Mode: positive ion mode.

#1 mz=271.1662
- intense, >50%: 271.1665 [C14H19N6+ precursor]
- moderate, 10-50%: 124.0871 [C6H10N3+]	148.0873 [C8H10N3+]	189.1132 [C10H13N4+ (C4H6N2 lost)]	230.1401 [C12H16N5+ (C2H3N lost)]	254.1403 [C14H16N5+ (NH3 lost)]
- faint, <10%: 107.0605 [C6H7N2+]	123.0919 [C7H11N2+]	213.1144 [C12H13N4+ (C2H6N2 lost)]	231.1240
Identity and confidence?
Ion formula probably C14H19N6+. Estimated probability 0.58. Eluted at 11.8 min.

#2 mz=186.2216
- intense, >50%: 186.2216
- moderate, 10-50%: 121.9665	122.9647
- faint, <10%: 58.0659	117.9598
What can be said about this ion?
Ion formula probably C12H28N+. Eluted at 11.8 min.

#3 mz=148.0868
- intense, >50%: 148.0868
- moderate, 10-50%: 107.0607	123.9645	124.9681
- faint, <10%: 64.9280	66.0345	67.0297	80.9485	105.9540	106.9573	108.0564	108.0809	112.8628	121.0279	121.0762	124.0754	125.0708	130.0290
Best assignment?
Ion formula probably C8H10N3+. Eluted at 11.8 min.

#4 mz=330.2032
- intense, >50%: 124.0871 [C6H10N3+]	165.1136 [C8H13N4+]	207.1241 [C10H15N4O+]
- moderate, 10-50%: 148.0869 [C8H10N3+]	166.0975 [C8H12N3O+]
- faint, <10%: 83.0610 [C4H7N2+]	125.0711	125.0904	166.1170	208.1275	230.1404 [C12H16N5+]	231.1237
Annotation?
Ion formula probably C16H24N7O+. Another ion of the same compound would help confirm this. Estimated probability 0.50. Eluted at 11.8 min.

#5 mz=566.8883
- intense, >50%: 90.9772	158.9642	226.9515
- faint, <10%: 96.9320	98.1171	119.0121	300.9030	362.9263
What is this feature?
Reads as inorganic or metal-containing ion. Estimated probability 0.80. Eluted at 11.8 min.

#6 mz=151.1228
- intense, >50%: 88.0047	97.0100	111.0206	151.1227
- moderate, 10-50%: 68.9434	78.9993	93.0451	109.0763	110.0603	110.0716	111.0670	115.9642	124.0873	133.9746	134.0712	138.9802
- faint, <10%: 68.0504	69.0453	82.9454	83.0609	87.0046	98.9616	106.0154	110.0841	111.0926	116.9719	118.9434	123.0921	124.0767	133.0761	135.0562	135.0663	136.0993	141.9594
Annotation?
Ion formula probably C9H15N2+. This spectrum alone may not be enough to confirm it. Some main peaks are unassigned, so the spectrum may be mixed. Eluted at 11.9 min.

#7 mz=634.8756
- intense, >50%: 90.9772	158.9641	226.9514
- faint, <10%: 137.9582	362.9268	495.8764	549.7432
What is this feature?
Reads as inorganic or metal-containing ion. Estimated probability 0.80. Eluted at 11.8 min.

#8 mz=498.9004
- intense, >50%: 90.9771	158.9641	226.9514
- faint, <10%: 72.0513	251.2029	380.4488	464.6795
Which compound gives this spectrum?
Likely salt cluster ion: C7H3O10F6Na6+. Estimated probability 0.96. Eluted at 11.8 min.

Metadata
Species: Rattus norvegicus
Acquired on: Q Exactive
Study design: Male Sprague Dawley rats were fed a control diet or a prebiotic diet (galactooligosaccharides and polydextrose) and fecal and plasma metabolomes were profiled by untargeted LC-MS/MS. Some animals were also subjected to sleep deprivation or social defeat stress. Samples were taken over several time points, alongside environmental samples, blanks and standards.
Sample: latitude and longitude as deposited: 42.06 N, 87.67 W; material: blood plasma; time: time point 4; sleep: sleep deprivation; extract: methanol-water methanol-water (4:1); treatment: prebiotic diet (GOS and polydextrose); strain: Sprague Dawley; method: C18 reverse phase, positive mode, Q Exactive
Data set: ONR Primary - Stool and Plasma
Keywords: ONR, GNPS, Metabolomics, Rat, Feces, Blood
